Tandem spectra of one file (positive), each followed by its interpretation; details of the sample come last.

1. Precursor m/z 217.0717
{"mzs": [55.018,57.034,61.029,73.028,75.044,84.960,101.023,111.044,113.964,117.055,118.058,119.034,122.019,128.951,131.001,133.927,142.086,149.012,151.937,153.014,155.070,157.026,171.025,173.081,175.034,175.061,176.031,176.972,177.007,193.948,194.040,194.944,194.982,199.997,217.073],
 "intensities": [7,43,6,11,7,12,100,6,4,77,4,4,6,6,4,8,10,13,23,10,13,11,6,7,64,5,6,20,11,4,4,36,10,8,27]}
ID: Small ions: 155.070 C8H11O3+, 117.055 C5H9O3+, 111.044 C6H7O2+, 101.023 C4H5O3+, 75.044 C3H7O2+, 73.028 C3H5O2+, 57.034 C3H5O+, 55.018 C3H3O+. Formula: undetermined. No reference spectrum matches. Observed at 1.7 min.

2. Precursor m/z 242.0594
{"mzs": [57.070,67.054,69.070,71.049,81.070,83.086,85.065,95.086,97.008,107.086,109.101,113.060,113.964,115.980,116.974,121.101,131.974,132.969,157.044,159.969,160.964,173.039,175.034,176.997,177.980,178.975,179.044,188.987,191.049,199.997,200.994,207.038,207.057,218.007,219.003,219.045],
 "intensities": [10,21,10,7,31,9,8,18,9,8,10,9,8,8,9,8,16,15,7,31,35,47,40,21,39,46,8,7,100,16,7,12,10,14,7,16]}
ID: Small ions: 113.060 C6H9O2+, 109.101 C8H13+, 95.086 C7H11+, 83.086 C6H11+, 81.070 C6H9+, 69.070 C5H9+, 67.054 C5H7+, 57.070 C4H9+. Formula: undetermined. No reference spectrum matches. Observed at 1.7 min.

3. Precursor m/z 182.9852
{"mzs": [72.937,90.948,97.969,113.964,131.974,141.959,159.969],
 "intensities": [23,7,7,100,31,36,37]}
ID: Reads as inorganic or metal-containing ion. Observed at 1.9 min.

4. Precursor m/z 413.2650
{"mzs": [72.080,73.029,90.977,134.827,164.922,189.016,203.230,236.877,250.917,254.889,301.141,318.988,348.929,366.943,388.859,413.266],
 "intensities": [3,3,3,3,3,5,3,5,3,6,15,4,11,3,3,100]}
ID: The ion is C24H38NaO4+. A better scan would help confirm this. Observed at 1.9 min.

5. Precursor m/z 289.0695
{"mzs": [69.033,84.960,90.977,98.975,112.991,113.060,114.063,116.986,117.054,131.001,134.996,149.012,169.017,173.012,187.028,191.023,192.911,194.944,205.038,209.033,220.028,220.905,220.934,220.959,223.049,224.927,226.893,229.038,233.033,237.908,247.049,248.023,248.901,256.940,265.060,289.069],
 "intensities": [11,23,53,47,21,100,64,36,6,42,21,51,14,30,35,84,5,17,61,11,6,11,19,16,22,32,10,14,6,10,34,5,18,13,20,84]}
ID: Small ions: 117.054 C5H9O3+, 113.060 C6H9O2+, 69.033 C4H5O+. Formula: undetermined. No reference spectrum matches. Observed at 1.9 min.

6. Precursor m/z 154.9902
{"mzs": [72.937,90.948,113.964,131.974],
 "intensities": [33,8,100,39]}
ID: Reads as inorganic or metal-containing ion. Observed at 1.9 min.

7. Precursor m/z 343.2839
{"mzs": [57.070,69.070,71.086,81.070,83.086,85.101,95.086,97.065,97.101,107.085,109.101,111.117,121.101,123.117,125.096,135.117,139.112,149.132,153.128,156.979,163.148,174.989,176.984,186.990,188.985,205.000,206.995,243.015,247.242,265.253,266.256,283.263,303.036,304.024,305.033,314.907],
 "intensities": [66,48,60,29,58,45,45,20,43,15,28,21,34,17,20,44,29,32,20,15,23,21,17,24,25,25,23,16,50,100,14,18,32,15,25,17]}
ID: Precursor loses C2H4O2 to 283.263. Fragments: 265.253 C18H33O+, 247.242 C18H31+, 83.086 C6H11+, 71.086 C5H11+, 69.070 C5H9+, 57.070 C4H9+. [M+H]+ of C20H38O4; a weak lead is 9-acetyloxyoctadecanoic acid, CCCCCCCCCC(CCCCCCCC(=O)O)OC(C)=O or something close to it. Likely class: Fatty Acyls. Observed at 2.0 min.
Ranked candidates for C20H38O4 [M+H]+: 9-acetyloxyoctadecanoic acid, CCCCCCCCCC(CCCCCCCC(=O)O)OC(C)=O, p=0.04; 12-acetyloxyoctadecanoic acid, CCCCCCC(CCCCCCCCCCC(=O)O)OC(C)=O, p=0.04; 8-acetyloxyoctadecanoic acid, CCCCCCCCCCC(CCCCCCC(=O)O)OC(C)=O, p=0.04; 10-acetyloxyoctadecanoic acid, CCCCCCCCC(CCCCCCCCC(=O)O)OC(C)=O, p=0.03; not listed, p=0.85

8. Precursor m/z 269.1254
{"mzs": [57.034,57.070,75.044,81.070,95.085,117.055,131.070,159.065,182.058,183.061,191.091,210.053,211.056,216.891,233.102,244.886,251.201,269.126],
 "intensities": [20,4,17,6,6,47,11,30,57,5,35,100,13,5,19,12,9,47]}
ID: Precursor loses C3H9N to 210.053. Ion formula probably C14H18N2NaO2+. This ion alone may not settle the call. Observed at 2.1 min.

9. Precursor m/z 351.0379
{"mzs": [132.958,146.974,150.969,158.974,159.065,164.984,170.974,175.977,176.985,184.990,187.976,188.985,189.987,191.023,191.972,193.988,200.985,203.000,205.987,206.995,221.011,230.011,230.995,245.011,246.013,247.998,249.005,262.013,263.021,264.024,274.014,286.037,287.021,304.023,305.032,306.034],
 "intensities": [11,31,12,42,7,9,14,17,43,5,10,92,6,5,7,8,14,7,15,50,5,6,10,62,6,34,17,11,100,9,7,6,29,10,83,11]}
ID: Precursor loses CH2O2 to 305.032, CH2O2 + H2O to 287.021, C6H10O5 to 188.985, C6H12O6 to 170.974. Small ions: 159.065 C7H11O4+. Formula: undetermined. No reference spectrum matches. Observed at 2.4 min.

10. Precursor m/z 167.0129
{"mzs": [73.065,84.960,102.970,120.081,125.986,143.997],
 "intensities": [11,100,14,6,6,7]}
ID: Reads as inorganic or metal-containing ion. Observed at 2.4 min.

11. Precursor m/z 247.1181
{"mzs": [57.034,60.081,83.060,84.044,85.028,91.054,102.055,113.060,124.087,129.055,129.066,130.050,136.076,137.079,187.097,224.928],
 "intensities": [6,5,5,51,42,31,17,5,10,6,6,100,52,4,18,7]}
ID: Precursor loses C2H4O2 to 187.097. Small ions: 136.076 C8H10NO+, 129.066 C5H9N2O2+, 129.055 C6H9O3+, 124.087 C6H10N3+, 102.055 C4H8NO2+, 85.028 C4H5O2+, 84.044 C4H6NO+, 57.034 C3H5O+. Often a marker: 136.076 (tyrosine immonium), 85.028 (the acylcarnitine marker), 84.044 (glutamate or glutamine fragment); isomers are possible. Formula: undetermined. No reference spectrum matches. Observed at 2.5 min.

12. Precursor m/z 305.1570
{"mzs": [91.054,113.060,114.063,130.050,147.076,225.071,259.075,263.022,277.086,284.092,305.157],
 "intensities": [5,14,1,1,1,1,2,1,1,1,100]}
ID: [M+Na]+ of C12H26O7, probably Hexaethylene glycol, OCCOCCOCCOCCOCCOCCO. Likely class: Organooxygen compounds. This ion alone may not settle the call. Observed at 2.5 min.

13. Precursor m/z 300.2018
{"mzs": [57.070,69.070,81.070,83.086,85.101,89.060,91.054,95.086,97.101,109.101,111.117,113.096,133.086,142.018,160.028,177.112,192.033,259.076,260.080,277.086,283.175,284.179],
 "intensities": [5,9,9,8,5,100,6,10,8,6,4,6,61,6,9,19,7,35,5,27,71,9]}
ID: Precursor loses NH3 to 283.175. Ion formula probably C12H30NO7+. Observed at 2.5 min.
Ranked candidates for C12H26O7 [M+NH4]+: Hexaethylene glycol, OCCOCCOCCOCCOCCOCCO, p=0.30; not listed, p=0.70

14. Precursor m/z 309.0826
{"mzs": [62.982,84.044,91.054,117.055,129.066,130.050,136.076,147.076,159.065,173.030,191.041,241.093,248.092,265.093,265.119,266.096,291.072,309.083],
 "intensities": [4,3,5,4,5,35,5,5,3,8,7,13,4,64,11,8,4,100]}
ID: Precursor loses CO2 to 265.093. Ranked ion formulas (unconfirmed): C12H13N4O6+ (73% of fragment height). If right, neutral C12H12N4O6, [M+H]+. If C12H13N4O6+: fragments: 265.093 C11H13N4O4+, 130.050 C5H8NO3+. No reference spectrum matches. Observed at 2.5 min.

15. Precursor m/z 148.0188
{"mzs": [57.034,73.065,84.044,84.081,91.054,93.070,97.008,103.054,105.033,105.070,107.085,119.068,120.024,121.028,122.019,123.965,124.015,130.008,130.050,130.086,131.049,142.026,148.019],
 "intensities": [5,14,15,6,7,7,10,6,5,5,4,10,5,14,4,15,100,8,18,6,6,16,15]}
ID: Small ions: 57.034 C3H5O+. Formula: undetermined. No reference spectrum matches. Observed at 2.6 min.

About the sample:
Organism: Baboon
MS platform: Q Exactive
Study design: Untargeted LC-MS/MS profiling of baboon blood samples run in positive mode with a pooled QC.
Preparation in this study: Polar C18 column, positive polarity, Q Exactive Plus, data-dependent MS2.
Sample metadata: material: blood; method: Polar C18, positive polarity, Q Exactive Plus, ddMS2
Dataset: UTEP Baboon Blood Polar-C18 Positive-Polarity QExactivePlus ddMS2
